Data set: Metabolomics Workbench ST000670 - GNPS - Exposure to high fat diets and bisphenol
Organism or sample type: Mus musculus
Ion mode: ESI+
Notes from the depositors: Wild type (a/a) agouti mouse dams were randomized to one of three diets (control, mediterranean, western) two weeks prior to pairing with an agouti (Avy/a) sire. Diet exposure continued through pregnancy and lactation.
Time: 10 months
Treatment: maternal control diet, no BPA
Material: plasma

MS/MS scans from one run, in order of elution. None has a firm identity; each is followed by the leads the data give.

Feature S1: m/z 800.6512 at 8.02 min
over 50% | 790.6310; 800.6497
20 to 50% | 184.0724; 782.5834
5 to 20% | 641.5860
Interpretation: Best ion formula, uncertain: C46H91NO7P+. Much of the strong signal is not assigned to this ion.

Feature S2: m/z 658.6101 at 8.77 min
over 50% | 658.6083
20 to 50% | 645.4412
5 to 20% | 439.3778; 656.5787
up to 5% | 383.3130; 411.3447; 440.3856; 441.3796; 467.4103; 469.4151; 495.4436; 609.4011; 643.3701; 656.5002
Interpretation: Composition C41H81NNaO3+; not identified further. A better scan would help confirm this.

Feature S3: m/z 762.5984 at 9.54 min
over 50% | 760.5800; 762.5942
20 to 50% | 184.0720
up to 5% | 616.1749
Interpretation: Best ion formula, uncertain: C42H85NO8P+.
